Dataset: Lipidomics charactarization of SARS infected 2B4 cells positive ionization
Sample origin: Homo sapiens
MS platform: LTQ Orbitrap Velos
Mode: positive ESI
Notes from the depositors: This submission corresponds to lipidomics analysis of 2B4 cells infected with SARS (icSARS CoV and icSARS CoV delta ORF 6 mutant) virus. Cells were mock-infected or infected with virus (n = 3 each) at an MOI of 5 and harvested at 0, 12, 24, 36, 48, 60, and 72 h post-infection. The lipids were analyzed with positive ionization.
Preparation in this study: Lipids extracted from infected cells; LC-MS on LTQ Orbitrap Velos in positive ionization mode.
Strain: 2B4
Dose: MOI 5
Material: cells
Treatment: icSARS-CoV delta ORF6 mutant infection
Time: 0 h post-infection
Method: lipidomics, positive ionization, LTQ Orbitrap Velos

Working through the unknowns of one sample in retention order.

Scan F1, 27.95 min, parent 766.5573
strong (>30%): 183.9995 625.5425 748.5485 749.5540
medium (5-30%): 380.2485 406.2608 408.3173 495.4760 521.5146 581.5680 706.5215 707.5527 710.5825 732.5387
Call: Best ion formula, uncertain: C40H81NO10P+.
Fragment ions: 183.9995 = C3H7NO6P+; 406.2608 = C24H39O3P+•; 495.4760 = C32H63O3+; 625.5425 = C38H73O6+; 748.5485 = C40H79NO9P+ loss of H2O

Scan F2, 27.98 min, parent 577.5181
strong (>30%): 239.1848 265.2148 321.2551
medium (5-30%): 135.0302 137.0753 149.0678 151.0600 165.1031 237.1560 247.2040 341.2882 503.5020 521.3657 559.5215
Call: Best ion formula, uncertain: C37H69O4+.

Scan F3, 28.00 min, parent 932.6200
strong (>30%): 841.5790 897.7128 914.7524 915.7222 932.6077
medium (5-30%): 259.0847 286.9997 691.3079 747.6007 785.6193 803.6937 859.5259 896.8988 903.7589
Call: Best ion formula, uncertain: C49H91NO13P+. Some main peaks are unassigned, so the spectrum may be mixed.

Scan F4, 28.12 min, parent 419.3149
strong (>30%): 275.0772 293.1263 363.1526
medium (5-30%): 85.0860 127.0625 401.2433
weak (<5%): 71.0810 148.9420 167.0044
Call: Ion formula C26H43O4+; adduct and structure open. This scan alone may not settle the call. Some main peaks are unassigned, so the spectrum may be mixed.

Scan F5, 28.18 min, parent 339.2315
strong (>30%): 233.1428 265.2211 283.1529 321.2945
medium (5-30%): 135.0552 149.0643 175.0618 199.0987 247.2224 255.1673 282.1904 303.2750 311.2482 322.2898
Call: Ion formula C23H31O2+; adduct and structure open. This scan alone may not settle the call. Some main peaks are unassigned, so the spectrum may be mixed.

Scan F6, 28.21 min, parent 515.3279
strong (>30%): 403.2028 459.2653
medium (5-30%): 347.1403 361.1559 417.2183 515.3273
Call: Best ion formula, uncertain: C31H48O4P+.
Fragment ions: 347.1403 = C19H24O4P+; 361.1559 = C20H26O4P+; 403.2028 = C23H32O4P+; 417.2183 = C24H34O4P+ loss of C7H14; 459.2653 = C27H40O4P+ loss of C4H8; 515.3273 = C31H48O4P+ precursor

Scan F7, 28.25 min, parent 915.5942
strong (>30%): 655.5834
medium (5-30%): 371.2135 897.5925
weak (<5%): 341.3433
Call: Tentatively the lipid PI 40:4 (C49H87O13P, [M+H]+). This scan alone may not settle the call.

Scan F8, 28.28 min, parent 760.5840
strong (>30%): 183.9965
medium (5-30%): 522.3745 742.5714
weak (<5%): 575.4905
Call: Best ion formula, uncertain: C42H83NO8P+. This scan alone may not settle the call.

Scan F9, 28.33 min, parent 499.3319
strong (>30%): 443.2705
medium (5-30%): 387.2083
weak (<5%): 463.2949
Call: Losses from the precursor: C4H8 to 443.2705. Candidate ion formulas, none certain: C33H43N2O2+ (75% of fragment height).

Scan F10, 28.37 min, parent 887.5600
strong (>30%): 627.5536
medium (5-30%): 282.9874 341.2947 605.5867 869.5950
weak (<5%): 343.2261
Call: C45H85NaO13P+; most likely C45H85O13P as [M+Na]+. No structure assigned. This scan alone may not settle the call.
Fragment ions: 343.2261 = C22H31O3+; 627.5536 = C38H75O6+

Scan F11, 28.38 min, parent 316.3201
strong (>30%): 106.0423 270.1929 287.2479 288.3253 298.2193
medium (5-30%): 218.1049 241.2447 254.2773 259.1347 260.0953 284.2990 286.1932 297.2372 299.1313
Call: Best ion formula, uncertain: C19H42NO2+.

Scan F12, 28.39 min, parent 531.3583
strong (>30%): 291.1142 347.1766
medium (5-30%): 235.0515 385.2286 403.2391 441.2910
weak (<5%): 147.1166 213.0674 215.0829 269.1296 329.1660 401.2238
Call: C32H52O4P+; most likely C32H51O4P as [M+H]+. No structure assigned.
Fragment ions: 147.1166 = C11H15+; 213.0674 = C10H14O3P+; 235.0515 = C12H12O3P+; 291.1142 = C16H20O3P+; 347.1766 = C20H28O3P+; 403.2391 = C24H36O3P+
Ranked candidates for C32H51O4P [M+H]+: CC(C)(C)c1ccc(OP(OCCCCO)Oc2ccc(C(C)(C)C)cc2C(C)(C)C)c(C(C)(C)C)c1 (in silico) (15%); not listed (85%)

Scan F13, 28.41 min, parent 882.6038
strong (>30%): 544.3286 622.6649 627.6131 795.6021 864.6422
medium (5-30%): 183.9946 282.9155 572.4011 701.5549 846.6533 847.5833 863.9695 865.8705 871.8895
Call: Ion formula C45H89NO13P+; adduct and structure open. This ion alone may not settle the call.

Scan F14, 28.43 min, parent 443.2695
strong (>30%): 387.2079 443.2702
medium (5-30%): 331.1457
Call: Best ion formula, uncertain: C27H40O3P+. Class: Benzene and substituted derivatives.
Fragment ions: 331.1457 = C19H24O3P+; 387.2079 = C23H32O3P+ loss of C4H8; 443.2702 = C27H40O3P+ precursor

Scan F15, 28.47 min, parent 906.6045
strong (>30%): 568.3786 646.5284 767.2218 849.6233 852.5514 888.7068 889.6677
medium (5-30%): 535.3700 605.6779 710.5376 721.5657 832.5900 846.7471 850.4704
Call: Best ion formula, uncertain: C47H89NO13P+. This ion alone may not settle the call.

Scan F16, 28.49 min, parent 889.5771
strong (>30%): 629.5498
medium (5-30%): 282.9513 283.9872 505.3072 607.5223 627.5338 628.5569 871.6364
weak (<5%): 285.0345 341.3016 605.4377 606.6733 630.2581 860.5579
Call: C47H86O13P+; most likely C47H85O13P as [M+H]+. No structure assigned.
Fragment ions: 605.4377 = C36H61O7+; 607.5223 = C38H72O3P+; 627.5338 = C41H71O4+; 629.5498 = C41H73O4+

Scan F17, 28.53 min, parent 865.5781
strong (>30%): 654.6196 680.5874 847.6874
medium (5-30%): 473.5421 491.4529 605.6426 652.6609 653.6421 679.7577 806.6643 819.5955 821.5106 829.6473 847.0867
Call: Ion formula C45H86O13P+; adduct and structure open. This ion alone may not settle the call. Some main peaks are unassigned, so the spectrum may be mixed.

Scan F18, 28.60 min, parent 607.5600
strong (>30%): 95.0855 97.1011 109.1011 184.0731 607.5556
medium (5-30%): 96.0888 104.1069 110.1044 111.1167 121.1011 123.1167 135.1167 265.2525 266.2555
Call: Low-mass fragments fit 135.1167 C10H15+, 123.1167 C9H15+, 121.1011 C9H13+, 111.1167 C8H15+, 109.1011 C8H13+, 104.1069 C5H14NO+, 97.1011 C7H13+, 95.0855 C7H11+.

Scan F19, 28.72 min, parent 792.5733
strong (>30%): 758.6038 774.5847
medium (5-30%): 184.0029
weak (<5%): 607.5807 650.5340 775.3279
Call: Best ion formula, uncertain: C42H83NO10P+. This scan alone may not settle the call. Some main peaks are unassigned, so the spectrum may be mixed.

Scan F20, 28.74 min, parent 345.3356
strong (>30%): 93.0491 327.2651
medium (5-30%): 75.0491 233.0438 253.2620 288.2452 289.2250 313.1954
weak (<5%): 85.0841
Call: Best ion formula, uncertain: C21H45O3+. This scan alone may not settle the call. Some main peaks are unassigned, so the spectrum may be mixed.

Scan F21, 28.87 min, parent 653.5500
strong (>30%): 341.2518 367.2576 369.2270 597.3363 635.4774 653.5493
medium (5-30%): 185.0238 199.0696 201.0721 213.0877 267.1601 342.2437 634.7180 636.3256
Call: Ion formula C43H73O4+; adduct and structure open. This scan alone may not settle the call. Some main peaks are unassigned, so the spectrum may be mixed.

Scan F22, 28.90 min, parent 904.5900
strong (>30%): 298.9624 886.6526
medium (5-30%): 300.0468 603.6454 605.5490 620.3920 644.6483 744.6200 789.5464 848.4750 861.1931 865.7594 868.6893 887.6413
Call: Best ion formula, uncertain: C47H87NO13P+. Some main peaks are unassigned, so the spectrum may be mixed.

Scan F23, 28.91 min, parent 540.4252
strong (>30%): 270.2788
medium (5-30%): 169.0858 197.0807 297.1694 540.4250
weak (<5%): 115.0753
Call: Best ion formula, uncertain: C31H58NO6+. This scan alone may not settle the call.
Fragment ions: 115.0753 = C6H11O2+; 169.0858 = C9H13O3+; 197.0807 = C10H13O4+; 270.2788 = C17H36NO+; 297.1694 = C16H25O5+; 540.4250 = C31H58NO6+ precursor

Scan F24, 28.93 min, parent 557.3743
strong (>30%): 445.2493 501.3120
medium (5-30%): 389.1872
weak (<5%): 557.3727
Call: Losses from the precursor: C4H8 to 501.3120. Candidate ion formulas, none certain: C34H54O4P+ (100% of fragment height).

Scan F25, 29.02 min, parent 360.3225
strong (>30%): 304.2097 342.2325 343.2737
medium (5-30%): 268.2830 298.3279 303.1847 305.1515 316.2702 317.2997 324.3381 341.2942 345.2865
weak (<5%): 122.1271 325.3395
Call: Best ion formula, uncertain: C22H43NNaO+. This ion alone may not settle the call.

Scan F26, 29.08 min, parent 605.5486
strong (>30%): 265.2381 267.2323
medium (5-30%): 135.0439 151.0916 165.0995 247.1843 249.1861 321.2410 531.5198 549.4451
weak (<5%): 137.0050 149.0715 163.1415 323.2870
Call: Ion formula C39H73O4+; adduct and structure open. This scan alone may not settle the call.

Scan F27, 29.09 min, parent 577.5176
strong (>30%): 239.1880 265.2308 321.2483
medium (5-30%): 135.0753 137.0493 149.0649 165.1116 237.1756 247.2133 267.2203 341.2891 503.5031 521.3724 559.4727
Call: Ion formula C37H69O4+; adduct and structure open. This scan alone may not settle the call. Some main peaks are unassigned, so the spectrum may be mixed.

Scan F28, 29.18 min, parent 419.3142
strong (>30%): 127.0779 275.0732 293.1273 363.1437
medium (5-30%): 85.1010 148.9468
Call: Ion formula C26H43O4+; adduct and structure open. This scan alone may not settle the call. Some main peaks are unassigned, so the spectrum may be mixed.

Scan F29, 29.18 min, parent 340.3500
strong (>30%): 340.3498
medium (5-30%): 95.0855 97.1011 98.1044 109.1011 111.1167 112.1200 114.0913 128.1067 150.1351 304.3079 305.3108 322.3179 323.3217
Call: Low-mass fragments fit 114.0913 C6H12NO+, 111.1167 C8H15+, 109.1011 C8H13+, 97.1011 C7H13+, 95.0855 C7H11+.
